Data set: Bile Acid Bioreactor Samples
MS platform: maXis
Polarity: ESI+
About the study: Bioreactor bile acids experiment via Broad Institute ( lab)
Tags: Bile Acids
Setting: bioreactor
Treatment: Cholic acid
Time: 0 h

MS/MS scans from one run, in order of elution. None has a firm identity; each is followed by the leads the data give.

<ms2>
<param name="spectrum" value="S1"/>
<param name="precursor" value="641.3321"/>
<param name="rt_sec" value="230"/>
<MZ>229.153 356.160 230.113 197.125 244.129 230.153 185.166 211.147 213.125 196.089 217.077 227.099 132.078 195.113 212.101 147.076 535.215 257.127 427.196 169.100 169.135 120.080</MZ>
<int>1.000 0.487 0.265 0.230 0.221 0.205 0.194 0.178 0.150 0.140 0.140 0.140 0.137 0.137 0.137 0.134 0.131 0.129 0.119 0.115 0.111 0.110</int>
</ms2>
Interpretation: By mass alone: 169.135 C9H17N2O+. Formula candidates: C27H45N8O10+, score 0.08.

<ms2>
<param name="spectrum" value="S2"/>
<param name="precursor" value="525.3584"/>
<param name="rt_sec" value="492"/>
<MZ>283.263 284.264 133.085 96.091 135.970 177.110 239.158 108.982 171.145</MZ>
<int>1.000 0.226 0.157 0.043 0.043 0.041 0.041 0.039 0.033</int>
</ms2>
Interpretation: Formula candidates: C26H54O8P+, score 0.08.

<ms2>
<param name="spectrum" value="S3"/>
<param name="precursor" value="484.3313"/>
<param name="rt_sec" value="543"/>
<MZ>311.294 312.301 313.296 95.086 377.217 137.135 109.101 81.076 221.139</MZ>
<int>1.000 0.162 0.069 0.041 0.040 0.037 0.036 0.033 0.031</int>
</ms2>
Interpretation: Formula candidates: C26H46NO7+, score 0.08.

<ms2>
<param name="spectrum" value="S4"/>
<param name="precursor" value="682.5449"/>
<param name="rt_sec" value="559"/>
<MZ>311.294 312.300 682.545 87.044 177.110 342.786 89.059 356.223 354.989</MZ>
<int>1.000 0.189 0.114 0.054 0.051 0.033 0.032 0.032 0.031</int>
<ion>"C20H39O2+" "" "C36H76NO10+ precursor" "C4H7O2+" "" "" "" "" ""</ion>
</ms2>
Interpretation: Tentatively CCCCCCCCCCCCCCCCCC(=O)OCCOCCOCCOCCOCCOCCOCCOCCOCC or a related isomer (C36H72O10, [M+NH4]+). Estimated probability 0.65.
Ranked candidates for C36H72O10 [M+NH4]+: CCCCCCCCCCCCCCCCCC(=O)OCCOCCOCCOCCOCCOCCOCCOCCOCC, p=0.65 | CCCCCCCCC=CCCCCCCCCOCCOCCOCCOCCOCCOCCOCCOCCOCCO, p=0.04 | other, p=0.31

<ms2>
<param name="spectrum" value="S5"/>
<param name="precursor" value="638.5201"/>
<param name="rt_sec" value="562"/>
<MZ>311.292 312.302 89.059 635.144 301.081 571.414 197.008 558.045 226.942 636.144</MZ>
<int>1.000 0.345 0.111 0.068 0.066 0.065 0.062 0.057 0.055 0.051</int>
<ion>"C20H39O2+" "" "" "" "" "" "" "" "" ""</ion>
</ms2>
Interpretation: Likely CCCCCCCCCCCCCCCCCC(=O)OCCOCCOCCOCCOCCOCCOCCOCC or a close isomer (C34H68O9, [M+NH4]+). Estimated probability 0.71.
Ranked candidates for C34H68O9 [M+NH4]+: CCCCCCCCCCCCCCCCCC(=O)OCCOCCOCCOCCOCCOCCOCCOCC, p=0.71 | other, p=0.29
